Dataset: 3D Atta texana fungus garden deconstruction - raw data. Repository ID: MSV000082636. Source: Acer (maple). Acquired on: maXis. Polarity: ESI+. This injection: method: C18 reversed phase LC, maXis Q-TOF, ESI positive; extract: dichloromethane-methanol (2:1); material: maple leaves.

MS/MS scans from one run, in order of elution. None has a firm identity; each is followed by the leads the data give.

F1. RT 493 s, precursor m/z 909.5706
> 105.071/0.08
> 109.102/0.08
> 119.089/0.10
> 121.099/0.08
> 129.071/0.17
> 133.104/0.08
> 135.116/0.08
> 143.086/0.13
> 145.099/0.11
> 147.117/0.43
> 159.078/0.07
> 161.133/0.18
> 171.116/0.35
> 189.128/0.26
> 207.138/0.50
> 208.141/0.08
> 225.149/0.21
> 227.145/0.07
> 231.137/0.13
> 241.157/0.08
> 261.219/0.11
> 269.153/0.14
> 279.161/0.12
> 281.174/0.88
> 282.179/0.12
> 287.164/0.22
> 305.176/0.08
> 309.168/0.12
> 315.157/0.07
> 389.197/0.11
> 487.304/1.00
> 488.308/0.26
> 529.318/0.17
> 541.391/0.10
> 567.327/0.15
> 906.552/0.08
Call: Low-mass fragments fit 171.116 C13H15+, 147.117 C11H15+, 143.086 C11H11+, 135.116 C10H15+, 109.102 C8H13+. Formula: undetermined. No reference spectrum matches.

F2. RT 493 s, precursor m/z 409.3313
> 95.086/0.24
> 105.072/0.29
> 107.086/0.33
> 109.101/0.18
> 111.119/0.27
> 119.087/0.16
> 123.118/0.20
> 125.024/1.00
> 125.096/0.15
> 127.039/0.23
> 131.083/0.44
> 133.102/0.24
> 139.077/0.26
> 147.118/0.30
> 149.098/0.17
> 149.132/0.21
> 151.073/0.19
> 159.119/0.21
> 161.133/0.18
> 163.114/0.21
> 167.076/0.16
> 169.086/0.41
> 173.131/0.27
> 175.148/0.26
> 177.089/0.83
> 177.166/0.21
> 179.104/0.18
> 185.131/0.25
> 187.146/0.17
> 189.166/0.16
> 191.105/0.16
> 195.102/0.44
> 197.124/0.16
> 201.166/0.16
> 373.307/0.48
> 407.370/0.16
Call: Tentative composition C25H45O4+.

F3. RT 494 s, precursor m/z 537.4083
> 105.070/0.41 C8H9+
> 107.086/0.30 C8H11+
> 109.101/0.27 C8H13+
> 119.087/0.61
> 121.103/0.35
> 131.085/0.55 C10H11+
> 133.100/0.88 C10H13+
> 135.117/0.60 C10H15+
> 145.101/1.00 C11H13+
> 147.116/0.35 C11H15+
> 157.102/0.40 C12H13+
> 158.106/0.17
> 159.118/0.49
> 161.131/0.18
> 169.104/0.24
> 171.117/0.56 C13H15+
> 172.120/0.18
> 173.134/0.55
> 175.149/0.46 C13H19+
> 181.121/0.53
> 183.117/0.29 C14H15+
> 185.132/0.75 C14H17+
> 187.149/0.71
> 195.114/0.28
> 196.125/0.17 C15H16+•
> 197.133/0.49 C15H17+
> 199.148/0.33 C15H19+
> 201.164/0.26 C15H21+
> 208.128/0.26
> 209.133/0.65 C16H17+
> 210.139/0.31
> 211.146/0.33
> 223.148/0.31 C17H19+
> 236.130/0.49
> 237.164/0.22 C18H21+
> 254.139/0.21
Call: C39H53O+; most likely C39H52O as [M+H]+. No structure assigned. Class: Prenol lipids.

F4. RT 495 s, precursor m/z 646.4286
> 121.100/0.03 C9H13+
> 133.102/0.02 C10H13+
> 151.080/0.02
> 171.112/0.02
> 173.130/0.02
> 175.149/0.04
> 176.142/0.02 C12H18N+
> 189.133/0.02
> 207.140/0.05
> 215.141/0.02 C13H20NaO+
> 216.099/0.06 C11H15NNaO2+
> 216.137/0.03 C12H19NNaO+
> 223.095/0.03 C12H15O4+
> 234.147/0.34 C12H21NNaO2+
> 235.154/0.06 C11H23O5+
> 241.111/0.03
> 262.144/0.16 C15H20NO3+
> 263.144/0.02 C19H19O+
> 275.195/0.02
> 280.155/0.31 C15H22NO4+
> 281.156/0.03
> 291.194/0.02 C16H28NaO3+
> 302.131/0.02
> 322.167/0.02
> 362.155/0.11
> 391.209/0.03 C20H32NaO6+
> 414.259/0.04
> 422.178/0.03 C19H29NNaO8+
> 474.282/0.10 C25H41NNaO6+ (loss of C10H20O2)
> 475.284/0.04
> 534.306/0.21 C27H45NNaO8+ (loss of C8H16)
> 535.310/0.02
> 586.408/0.20 C33H57NNaO6+ (loss of C2H4O2)
> 587.415/0.06
> 644.428/0.02
> 646.429/1.00 C35H61NNaO8+ precursor
Call: Tentative composition C35H61NNaO8+. This scan alone may not settle the call.

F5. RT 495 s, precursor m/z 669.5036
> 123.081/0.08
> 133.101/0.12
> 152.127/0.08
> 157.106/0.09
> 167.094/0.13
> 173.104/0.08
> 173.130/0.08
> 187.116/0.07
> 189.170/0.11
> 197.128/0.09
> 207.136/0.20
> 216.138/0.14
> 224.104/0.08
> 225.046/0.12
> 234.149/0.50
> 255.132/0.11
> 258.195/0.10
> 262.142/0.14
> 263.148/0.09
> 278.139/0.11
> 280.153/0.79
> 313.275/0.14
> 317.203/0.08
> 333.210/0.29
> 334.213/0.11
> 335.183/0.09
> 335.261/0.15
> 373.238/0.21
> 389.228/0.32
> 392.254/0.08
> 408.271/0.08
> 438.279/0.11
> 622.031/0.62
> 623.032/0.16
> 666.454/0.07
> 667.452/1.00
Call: Low-mass fragments fit 133.101 C10H13+, 123.081 C8H11O+. Formula: undetermined. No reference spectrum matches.

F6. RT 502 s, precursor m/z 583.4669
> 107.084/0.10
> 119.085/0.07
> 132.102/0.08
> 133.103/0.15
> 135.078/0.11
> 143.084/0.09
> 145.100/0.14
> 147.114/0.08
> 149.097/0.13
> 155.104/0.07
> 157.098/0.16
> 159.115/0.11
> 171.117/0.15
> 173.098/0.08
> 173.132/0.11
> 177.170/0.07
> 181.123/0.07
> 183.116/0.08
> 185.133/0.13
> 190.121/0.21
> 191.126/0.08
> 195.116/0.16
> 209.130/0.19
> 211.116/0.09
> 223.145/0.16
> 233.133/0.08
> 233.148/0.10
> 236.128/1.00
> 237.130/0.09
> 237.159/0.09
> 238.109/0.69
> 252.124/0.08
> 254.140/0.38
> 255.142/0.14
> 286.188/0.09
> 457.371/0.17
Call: Low-mass fragments fit 173.132 C13H17+, 171.117 C13H15+, 149.097 C10H13O+, 145.100 C11H13+, 132.102 C6H14NO2+, 119.085 C9H11+. Formula: undetermined. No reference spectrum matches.

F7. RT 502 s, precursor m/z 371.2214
> 133.100/0.01
> 181.088/0.02
> 195.065/0.54 C10H11O4+ (loss of C13H20)
> 196.069/0.07
> 221.078/0.06
> 222.086/0.02
> 233.078/0.02
> 234.090/0.01
> 235.095/0.05 C13H15O4+ (loss of C10H16)
> 236.100/0.01
> 248.106/0.03
> 249.104/0.03
> 259.094/0.03
> 271.095/0.07 C16H15O4+ (loss of C7H16)
> 272.097/0.01
> 274.121/0.02
> 283.133/0.02
> 285.114/0.10
> 286.114/0.01
> 287.123/0.01
> 288.135/0.03
> 296.135/0.01
> 299.127/0.02
> 301.143/0.02 C18H21O4+ (loss of C5H10)
> 312.324/0.01
> 313.141/0.09
> 314.147/0.03
> 327.160/0.09 C20H23O4+ (loss of C3H8)
> 329.177/0.02
> 341.174/0.03 C21H25O4+ (loss of C2H6)
> 371.221/1.00 C23H31O4+ precursor
Call: Tentative composition C23H31O4+.

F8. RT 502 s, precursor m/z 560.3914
> 121.100/0.02
> 145.102/0.02 C11H13+
> 162.125/0.02 C9H17NNa+
> 163.113/0.05
> 190.122/0.08 C12H16NO+
> 191.110/0.03
> 209.122/0.02
> 210.124/0.02 C13H17NNa+
> 216.099/0.10 C11H15NNaO2+
> 231.139/0.02 C15H19O2+
> 232.133/0.03 C14H18NO2+
> 234.111/0.02 C11H17NNaO3+
> 236.128/0.32 C13H18NO3+
> 237.130/0.06
> 238.135/0.02
> 254.139/0.07 C13H20NO4+
> 255.142/0.03
> 260.130/0.02
> 276.121/0.04 C13H19NNaO4+
> 278.141/0.03
> 303.161/0.03 C18H23O4+
> 305.161/0.02
> 317.190/0.02
> 318.129/0.02
> 335.195/0.02
> 336.145/0.03
> 388.247/0.17 C21H35NNaO4+ (loss of C10H20O2)
> 448.267/0.25 C23H39NNaO6+ (loss of C8H16)
> 449.264/0.04
> 500.368/0.21 C29H51NNaO4+ (loss of C2H4O2)
> 501.377/0.08 C29H52NNaO4+•
> 517.346/0.02
> 557.376/0.04
> 557.444/0.02
> 558.384/0.06
> 560.391/1.00
Call: C31H55NNaO6+; most likely C31H55NO6 as [M+Na]+. No structure assigned.

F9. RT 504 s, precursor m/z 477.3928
> 107.087/0.31
> 137.059/1.00 C8H9O2+
> 139.075/0.35 C8H11O2+
> 151.075/0.53 C9H11O2+
> 159.118/0.33 C12H15+
> 161.098/0.27
> 163.077/0.32
> 165.091/0.39 C10H13O2+
> 167.070/0.53 C9H11O3+
> 169.087/0.29
> 171.116/0.31 C13H15+
> 175.111/0.50 C12H15O+
> 177.092/0.54
> 179.072/0.53
> 181.087/0.59 C10H13O3+
> 185.135/0.36
> 189.089/0.25
> 189.127/0.54 C13H17O+
> 191.106/0.27 C12H15O2+
> 195.102/0.34 C11H15O3+
> 199.111/0.38 C14H15O+
> 201.125/0.25
> 203.108/0.56
> 203.143/0.34 C14H19O+
> 207.102/0.30 C12H15O3+
> 213.127/0.72 C15H17O+
> 217.122/0.39 C14H17O2+
> 227.143/0.27 C16H19O+
> 231.139/0.38 C15H19O2+
> 399.357/0.40
> 409.347/0.38 C29H45O+ (loss of CH8O3)
> 417.371/0.44 C28H49O2+ (loss of C2H4O2)
> 427.355/0.44 C29H47O2+ (loss of CH6O2)
> 445.365/0.64 C29H49O3+ (loss of CH4O)
> 474.353/0.32
> 475.360/0.44
Call: C30H53O4+; most likely C30H52O4 as [M+H]+. No structure assigned.

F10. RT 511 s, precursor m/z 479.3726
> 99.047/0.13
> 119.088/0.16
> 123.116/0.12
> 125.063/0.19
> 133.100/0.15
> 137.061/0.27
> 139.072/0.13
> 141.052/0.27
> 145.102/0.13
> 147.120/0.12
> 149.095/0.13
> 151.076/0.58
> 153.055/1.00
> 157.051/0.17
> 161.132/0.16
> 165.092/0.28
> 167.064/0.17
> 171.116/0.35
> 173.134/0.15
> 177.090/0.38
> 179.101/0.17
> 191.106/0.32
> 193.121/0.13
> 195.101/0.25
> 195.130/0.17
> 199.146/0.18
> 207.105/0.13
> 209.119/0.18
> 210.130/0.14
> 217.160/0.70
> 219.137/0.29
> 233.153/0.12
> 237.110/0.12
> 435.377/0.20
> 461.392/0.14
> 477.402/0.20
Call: Tentative composition C29H51O5+.

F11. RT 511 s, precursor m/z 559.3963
> 95.086/0.10 C7H11+
> 96.089/0.01
> 97.102/0.03
> 109.102/0.18 C8H13+
> 110.103/0.01
> 111.116/0.05 C8H15+
> 123.118/0.12
> 125.133/0.02 C9H17+
> 137.132/0.06 C10H17+
> 151.148/0.04 C11H19+
> 165.166/0.03
> 179.180/0.02 C13H23+
> 193.195/0.02 C14H25+
> 195.067/0.02
> 207.212/0.01 C15H27+
> 221.228/0.02
> 223.061/0.01 C11H11O5+
> 237.111/0.06 C13H17O4+
> 241.070/0.01 C11H13O6+
> 277.289/0.01 C20H37+
> 291.305/0.02 C21H39+
> 305.317/0.02
> 306.323/0.01
> 319.333/0.01
> 320.338/0.01
> 333.354/0.02
> 347.363/0.02
> 361.383/0.03 C26H49+ (loss of C6H7NaO6)
> 449.252/0.01
> 498.355/0.01
> 499.375/0.08 C30H52NaO4+ (loss of C2H4O2)
> 500.378/0.02
> 525.359/0.03
> 557.380/0.10
> 557.602/0.05
> 559.395/1.00 C32H56NaO6+ precursor
Call: Tentative composition C32H56NaO6+.

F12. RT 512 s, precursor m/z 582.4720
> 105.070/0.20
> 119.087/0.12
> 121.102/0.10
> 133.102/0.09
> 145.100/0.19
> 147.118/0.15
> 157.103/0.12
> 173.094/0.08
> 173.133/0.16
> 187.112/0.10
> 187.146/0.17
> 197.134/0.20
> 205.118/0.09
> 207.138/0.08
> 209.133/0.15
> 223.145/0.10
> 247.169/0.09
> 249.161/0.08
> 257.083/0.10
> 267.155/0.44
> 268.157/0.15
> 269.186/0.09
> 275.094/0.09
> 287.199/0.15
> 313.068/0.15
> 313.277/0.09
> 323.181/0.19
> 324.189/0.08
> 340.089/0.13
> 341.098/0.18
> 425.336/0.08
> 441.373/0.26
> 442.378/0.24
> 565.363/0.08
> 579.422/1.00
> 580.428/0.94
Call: Low-mass fragments fit 173.133 C13H17+, 147.118 C11H15+, 133.102 C10H13+, 105.070 C8H9+. Formula: undetermined. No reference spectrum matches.

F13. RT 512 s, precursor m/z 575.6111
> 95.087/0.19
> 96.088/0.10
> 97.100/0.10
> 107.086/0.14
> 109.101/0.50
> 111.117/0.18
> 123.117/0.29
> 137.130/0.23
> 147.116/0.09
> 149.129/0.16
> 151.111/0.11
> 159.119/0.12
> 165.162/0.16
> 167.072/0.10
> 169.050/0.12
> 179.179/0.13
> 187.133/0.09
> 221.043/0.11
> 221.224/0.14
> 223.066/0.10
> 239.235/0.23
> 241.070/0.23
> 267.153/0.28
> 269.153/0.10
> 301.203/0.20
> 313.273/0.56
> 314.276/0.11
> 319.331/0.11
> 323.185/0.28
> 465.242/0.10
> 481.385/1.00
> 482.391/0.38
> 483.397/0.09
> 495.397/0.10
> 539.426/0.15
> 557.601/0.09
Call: Composition C40H79O+; not identified further. This scan alone may not settle the call. Some main peaks are unassigned, so the spectrum may be mixed.

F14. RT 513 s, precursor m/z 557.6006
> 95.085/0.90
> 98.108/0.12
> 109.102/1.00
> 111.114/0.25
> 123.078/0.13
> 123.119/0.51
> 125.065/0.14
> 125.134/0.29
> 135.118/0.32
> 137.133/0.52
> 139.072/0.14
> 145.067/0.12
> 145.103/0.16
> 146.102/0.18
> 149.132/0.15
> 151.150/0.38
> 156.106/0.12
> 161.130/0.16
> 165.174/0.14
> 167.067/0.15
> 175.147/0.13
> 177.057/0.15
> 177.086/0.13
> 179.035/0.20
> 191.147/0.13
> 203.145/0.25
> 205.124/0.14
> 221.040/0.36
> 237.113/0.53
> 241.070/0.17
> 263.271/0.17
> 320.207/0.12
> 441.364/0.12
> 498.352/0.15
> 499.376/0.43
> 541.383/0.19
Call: Tentative composition C40H77+. Some main peaks are unassigned, so the spectrum may be mixed.

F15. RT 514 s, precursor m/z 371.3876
> 95.085/0.15 C7H11+
> 96.091/0.05
> 97.102/1.00 C7H13+
> 98.108/0.13
> 99.109/0.06
> 109.103/0.18
> 111.117/0.81 C8H15+
> 112.120/0.06
> 119.093/0.04
> 123.116/0.03
> 125.024/0.04
> 125.133/0.18 C9H17+
> 129.065/0.04
> 133.108/0.06
> 135.079/0.04
> 135.116/0.05
> 137.133/0.06 C10H17+
> 139.149/0.04
> 177.074/0.05
> 185.038/0.04
> 197.110/0.03
> 211.128/0.03
> 228.148/0.03
> 268.126/0.05
> 285.010/0.04
> 291.104/0.04
> 344.297/0.04
> 352.349/0.04
> 355.287/0.05
> 369.275/0.03
Call: Tentative composition C24H51O2+. Class: Fatty Acyls. This scan alone may not settle the call.

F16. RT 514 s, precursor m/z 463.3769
> 107.086/0.11 C8H11+
> 109.101/0.22 C8H13+
> 111.117/0.10 C8H15+
> 123.116/0.23
> 125.060/0.54 C7H9O2+
> 126.063/0.09
> 127.043/0.22
> 127.077/0.18
> 137.059/0.96 C8H9O2+
> 139.075/1.00 C8H11O2+
> 147.116/0.10 C11H15+
> 151.076/0.14 C9H11O2+
> 155.070/0.68 C8H11O3+
> 161.134/0.12
> 163.113/0.11 C11H15O+
> 165.088/0.11
> 167.073/0.21
> 173.093/0.32
> 175.112/0.16 C12H15O+
> 177.093/0.29
> 183.066/0.14
> 187.110/0.22
> 191.104/0.19
> 193.123/0.10
> 203.143/0.11 C14H19O+
> 205.122/0.34 C13H17O2+
> 319.299/0.22 C22H39O+ (loss of C7H12O3)
> 347.328/0.17
> 383.328/0.12
> 384.330/0.10
> 401.343/0.09 C27H45O2+ (loss of C2H6O2)
> 403.354/0.18
> 417.378/0.21
> 427.355/0.10 C29H47O2+ (loss of 2 H2O)
> 445.366/0.25 C29H49O3+ (loss of H2O)
> 446.373/0.15 C29H50O3+•
Call: Tentative composition C29H51O4+.
Structure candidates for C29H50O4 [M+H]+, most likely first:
  Alpha-Tocospiro A, CC(=O)C1(O)C(C)=C(C)C(=O)C12CCC(C)(CCCC(C)CCCC(C)CCCC(C)C)O2 (0.21)
  CC(=O)C12OC(C)(CCCC(C)CCCC(C)CCCC(C)C)CCC1(O)C(=O)C(C)=C2C (0.03)
  something else (0.76)
